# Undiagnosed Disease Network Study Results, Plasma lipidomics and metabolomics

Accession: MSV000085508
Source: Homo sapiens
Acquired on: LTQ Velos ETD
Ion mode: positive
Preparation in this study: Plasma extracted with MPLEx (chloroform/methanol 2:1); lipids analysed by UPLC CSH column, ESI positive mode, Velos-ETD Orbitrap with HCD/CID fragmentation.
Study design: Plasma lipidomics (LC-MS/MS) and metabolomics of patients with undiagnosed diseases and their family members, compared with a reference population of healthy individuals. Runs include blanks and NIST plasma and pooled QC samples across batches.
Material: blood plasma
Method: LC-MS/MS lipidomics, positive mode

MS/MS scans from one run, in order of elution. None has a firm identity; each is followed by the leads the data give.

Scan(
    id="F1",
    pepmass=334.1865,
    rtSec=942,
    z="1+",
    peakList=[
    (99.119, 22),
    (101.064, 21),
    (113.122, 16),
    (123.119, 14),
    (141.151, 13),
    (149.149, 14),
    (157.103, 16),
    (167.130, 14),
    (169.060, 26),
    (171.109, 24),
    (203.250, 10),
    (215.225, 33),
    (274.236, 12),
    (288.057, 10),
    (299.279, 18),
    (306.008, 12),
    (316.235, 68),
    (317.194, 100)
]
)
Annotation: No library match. No formula scored well. By mass alone: 169.060 C7H9N2O3+.

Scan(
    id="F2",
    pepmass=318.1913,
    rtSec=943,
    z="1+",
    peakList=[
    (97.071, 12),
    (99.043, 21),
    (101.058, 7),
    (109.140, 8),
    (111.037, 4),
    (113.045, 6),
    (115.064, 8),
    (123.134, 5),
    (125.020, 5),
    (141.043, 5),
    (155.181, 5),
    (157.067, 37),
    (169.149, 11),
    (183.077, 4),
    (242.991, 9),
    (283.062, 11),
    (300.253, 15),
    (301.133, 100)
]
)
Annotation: Composition C15H28NO6+; not identified further. A better scan would help confirm this. Much of the strong signal is not assigned to this ion.

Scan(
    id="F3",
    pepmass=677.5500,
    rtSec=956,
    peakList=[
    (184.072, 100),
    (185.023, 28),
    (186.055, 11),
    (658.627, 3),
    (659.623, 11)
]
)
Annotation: Reads as inorganic or metal-containing ion. A better scan would help confirm this. Confidence 0.74.

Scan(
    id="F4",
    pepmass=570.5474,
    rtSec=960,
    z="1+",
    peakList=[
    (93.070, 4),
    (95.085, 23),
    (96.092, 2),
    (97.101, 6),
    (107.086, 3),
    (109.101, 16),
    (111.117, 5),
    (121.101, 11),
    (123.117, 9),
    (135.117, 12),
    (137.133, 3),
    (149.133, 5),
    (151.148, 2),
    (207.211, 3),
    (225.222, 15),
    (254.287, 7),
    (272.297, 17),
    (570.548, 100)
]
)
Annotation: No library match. No formula scored well. By mass alone: 151.148 C11H19+, 149.133 C11H17+, 137.133 C10H17+, 135.117 C10H15+, 123.117 C9H15+, 121.101 C9H13+, 111.117 C8H15+, 109.101 C8H13+, 107.086 C8H11+, 97.101 C7H13+, 95.085 C7H11+, 93.070 C7H9+.

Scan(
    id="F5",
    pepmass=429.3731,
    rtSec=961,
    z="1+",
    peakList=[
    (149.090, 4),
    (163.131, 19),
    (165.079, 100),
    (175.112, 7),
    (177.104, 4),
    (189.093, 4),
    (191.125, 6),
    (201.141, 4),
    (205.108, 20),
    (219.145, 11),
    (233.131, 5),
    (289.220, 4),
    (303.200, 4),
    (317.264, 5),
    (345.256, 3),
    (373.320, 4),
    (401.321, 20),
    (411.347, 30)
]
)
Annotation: Composition C29H49O2+; not identified further. A better scan would help confirm this. Much of the strong signal is not assigned to this ion.

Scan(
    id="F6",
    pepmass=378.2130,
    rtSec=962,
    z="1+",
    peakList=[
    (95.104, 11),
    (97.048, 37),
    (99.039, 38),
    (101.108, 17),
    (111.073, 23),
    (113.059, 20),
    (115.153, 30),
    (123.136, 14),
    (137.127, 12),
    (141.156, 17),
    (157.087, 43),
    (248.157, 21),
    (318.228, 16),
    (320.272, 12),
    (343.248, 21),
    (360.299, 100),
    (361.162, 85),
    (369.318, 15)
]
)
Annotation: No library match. No formula scored well. By mass alone: 101.108 C5H13N2+.

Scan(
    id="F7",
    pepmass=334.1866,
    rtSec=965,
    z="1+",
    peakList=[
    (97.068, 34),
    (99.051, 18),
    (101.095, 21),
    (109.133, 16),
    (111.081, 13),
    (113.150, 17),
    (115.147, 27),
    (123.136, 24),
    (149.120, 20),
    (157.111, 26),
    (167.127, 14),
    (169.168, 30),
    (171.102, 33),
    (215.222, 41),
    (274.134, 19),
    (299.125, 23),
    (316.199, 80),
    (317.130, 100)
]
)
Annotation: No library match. No formula scored well. By mass alone: 171.102 C9H15O3+, 111.081 C7H11O+.

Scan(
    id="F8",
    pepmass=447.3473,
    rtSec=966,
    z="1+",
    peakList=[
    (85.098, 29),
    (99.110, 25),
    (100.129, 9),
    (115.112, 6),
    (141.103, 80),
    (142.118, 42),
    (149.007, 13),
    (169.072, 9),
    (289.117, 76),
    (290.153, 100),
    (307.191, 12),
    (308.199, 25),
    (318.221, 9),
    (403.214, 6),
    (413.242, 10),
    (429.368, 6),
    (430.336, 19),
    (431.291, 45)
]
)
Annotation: Best ion formula, uncertain: C28H47O4+. Much of the strong signal is not assigned to this ion.

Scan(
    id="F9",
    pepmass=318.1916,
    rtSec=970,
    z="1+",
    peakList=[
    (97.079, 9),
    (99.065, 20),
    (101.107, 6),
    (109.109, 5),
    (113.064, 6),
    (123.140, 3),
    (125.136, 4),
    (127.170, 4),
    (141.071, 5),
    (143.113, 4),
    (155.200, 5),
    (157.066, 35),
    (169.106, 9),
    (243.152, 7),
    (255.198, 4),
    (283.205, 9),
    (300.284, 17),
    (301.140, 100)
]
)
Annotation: Composition C15H28NO6+; not identified further. A better scan would help confirm this. Much of the strong signal is not assigned to this ion.

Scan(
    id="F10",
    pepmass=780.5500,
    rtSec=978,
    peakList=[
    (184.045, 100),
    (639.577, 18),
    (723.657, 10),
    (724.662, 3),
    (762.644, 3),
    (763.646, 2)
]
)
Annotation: Best ion formula, uncertain: C44H79NO8P+. A better scan would help confirm this.

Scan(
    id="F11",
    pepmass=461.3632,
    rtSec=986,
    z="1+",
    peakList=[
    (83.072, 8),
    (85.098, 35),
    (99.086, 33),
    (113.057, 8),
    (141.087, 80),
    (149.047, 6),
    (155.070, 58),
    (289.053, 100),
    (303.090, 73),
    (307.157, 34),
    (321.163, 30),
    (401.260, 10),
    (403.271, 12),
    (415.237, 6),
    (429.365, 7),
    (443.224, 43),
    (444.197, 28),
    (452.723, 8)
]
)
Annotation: Best ion formula, uncertain: C29H49O4+. A better scan would help confirm this. Much of the strong signal is not assigned to this ion.

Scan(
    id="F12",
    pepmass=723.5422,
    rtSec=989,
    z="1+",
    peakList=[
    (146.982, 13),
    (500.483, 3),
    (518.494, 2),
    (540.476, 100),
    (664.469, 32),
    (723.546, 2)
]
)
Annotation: Tentatively the lipid SM 34:2;O2 (C39H77N2O6P, [M+Na]+). Confidence 0.54.
Peak formulas, by exact mass: 723.546 precursor | 664.469 C36H68NNaO6P+ loss of C3H9N | 146.982 C2H5NaO4P+

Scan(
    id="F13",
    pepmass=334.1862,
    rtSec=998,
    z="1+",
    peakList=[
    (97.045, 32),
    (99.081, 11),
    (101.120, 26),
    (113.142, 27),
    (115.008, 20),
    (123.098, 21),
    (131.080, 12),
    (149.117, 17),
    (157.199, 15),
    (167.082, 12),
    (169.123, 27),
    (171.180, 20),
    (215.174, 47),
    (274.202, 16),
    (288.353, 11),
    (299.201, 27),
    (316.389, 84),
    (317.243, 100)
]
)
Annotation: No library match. No formula scored well. By mass alone: 169.123 C10H17O2+, 149.117 C7H17O3+, 99.081 C6H11O+.

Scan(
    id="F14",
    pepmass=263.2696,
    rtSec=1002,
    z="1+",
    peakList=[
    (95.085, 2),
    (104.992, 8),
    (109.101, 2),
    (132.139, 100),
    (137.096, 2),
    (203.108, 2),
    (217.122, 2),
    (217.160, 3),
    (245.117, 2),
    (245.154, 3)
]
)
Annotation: Best ion formula, uncertain: C14H35N2O2+. Confidence 0.74.
Peak formulas, by exact mass: 132.139 C7H18NO+

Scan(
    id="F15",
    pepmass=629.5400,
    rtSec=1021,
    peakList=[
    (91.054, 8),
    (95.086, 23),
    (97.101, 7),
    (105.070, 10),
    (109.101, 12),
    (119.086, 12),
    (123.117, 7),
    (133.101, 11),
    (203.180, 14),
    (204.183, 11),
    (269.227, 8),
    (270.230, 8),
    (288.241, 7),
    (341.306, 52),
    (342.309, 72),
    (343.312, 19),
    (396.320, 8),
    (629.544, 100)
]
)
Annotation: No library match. No formula scored well. By mass alone: 133.101 C10H13+, 123.117 C9H15+, 119.086 C9H11+, 109.101 C8H13+, 105.070 C8H9+, 97.101 C7H13+, 95.086 C7H11+, 91.054 C7H7+.

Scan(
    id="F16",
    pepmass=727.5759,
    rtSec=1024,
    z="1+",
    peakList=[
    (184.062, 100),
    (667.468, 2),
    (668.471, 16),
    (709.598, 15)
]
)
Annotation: Composition C41H80N2O6P+; not identified further. A better scan would help confirm this.

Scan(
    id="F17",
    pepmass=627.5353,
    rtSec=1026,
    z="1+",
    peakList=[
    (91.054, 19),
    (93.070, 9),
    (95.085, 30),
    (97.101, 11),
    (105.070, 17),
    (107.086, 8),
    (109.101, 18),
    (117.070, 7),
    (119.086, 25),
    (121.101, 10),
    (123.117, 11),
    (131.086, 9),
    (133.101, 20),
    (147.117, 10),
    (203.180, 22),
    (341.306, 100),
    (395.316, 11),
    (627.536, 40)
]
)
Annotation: Best ion formula, uncertain: C41H71O4+.
Peak formulas, by exact mass: 627.536 precursor | 395.316 C24H43O4+ | 341.306 C21H41O3+ | 203.180 C15H23+ | 147.117 C11H15+ | 133.101 C10H13+ | 131.086 C10H11+ | 123.117 C9H15+ | 121.101 C9H13+ | 119.086 C9H11+ | 117.070 C9H9+ | 109.101 C8H13+ | 107.086 C8H11+ | 105.070 C8H9+ | 97.101 C7H13+ | 95.085 C7H11+ | 93.070 C7H9+ | 91.054 C7H7+

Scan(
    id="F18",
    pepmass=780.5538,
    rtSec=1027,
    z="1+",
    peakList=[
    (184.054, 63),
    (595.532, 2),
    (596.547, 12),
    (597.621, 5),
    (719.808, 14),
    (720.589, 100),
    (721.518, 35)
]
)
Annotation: Best ion formula, uncertain: C44H79NO8P+. A better scan would help confirm this.

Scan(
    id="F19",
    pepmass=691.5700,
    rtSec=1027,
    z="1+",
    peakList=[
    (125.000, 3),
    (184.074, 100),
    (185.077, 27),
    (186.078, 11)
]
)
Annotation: Reads as inorganic or metal-containing ion. A better scan would help confirm this. Confidence 0.56.

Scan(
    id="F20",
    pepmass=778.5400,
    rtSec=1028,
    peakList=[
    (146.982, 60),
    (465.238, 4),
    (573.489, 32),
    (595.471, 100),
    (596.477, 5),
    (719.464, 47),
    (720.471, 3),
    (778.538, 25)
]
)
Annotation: Best ion formula, uncertain: C42H78NNaO8P+. Likely class: Glycerophospholipids. Confidence 0.51.
Peak formulas, by exact mass: 778.538 precursor | 719.464 C39H69NaO8P+ loss of C3H9N | 146.982 C2H5NaO4P+

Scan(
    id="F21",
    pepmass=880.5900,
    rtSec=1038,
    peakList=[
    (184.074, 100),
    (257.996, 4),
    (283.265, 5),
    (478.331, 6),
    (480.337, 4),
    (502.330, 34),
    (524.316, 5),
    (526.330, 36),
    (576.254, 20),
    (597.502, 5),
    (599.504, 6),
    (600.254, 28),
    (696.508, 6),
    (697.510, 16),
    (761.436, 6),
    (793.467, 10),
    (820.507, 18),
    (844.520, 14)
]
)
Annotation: Best ion formula, uncertain: C45H87NO13P+. A better scan would help confirm this. Confidence 0.75.
Peak formulas, by exact mass: 820.507 C42H77O13P+• | 696.508 C39H70NO9+ | 597.502 C36H70O4P+ | 502.330 C26H49NO6P+ | 283.265 C18H35O2+ | 184.074 C5H15NO4P+

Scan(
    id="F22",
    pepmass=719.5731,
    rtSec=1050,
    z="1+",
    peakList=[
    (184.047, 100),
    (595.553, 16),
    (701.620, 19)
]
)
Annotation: Tentatively the lipid SM 34:1;O3 (C39H79N2O7P, [M+H]+). A better scan would help confirm this. Confidence 0.63.
Peak formulas, by exact mass: 184.047 C7H8N2O4+•

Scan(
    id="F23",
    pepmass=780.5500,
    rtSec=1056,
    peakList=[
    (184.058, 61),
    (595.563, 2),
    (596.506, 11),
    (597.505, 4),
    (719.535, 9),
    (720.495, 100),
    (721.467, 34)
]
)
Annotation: Likely the lipid PC 36:5 (C44H78NO8P, [M+H]+). Confidence 0.77.
Peak formulas, by exact mass: 720.495 C41H71NO7P+ loss of C3H8O | 719.535 C43H76O6P+ loss of CH3NO2 | 596.506 C39H66NO3+

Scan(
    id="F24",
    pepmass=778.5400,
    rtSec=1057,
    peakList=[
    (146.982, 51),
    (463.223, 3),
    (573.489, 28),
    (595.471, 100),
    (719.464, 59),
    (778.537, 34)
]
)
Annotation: Best ion formula, uncertain: C42H78NNaO8P+. Likely class: Glycerophospholipids. Confidence 0.51.
Peak formulas, by exact mass: 778.537 precursor | 719.464 C39H69NaO8P+ loss of C3H9N | 146.982 C2H5NaO4P+

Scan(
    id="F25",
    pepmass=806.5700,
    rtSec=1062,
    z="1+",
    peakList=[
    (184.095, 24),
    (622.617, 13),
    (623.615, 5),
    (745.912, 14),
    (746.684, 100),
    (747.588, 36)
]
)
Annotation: Best ion formula, uncertain: C46H81NO8P+. A better scan would help confirm this. Much of the strong signal is not assigned to this ion.
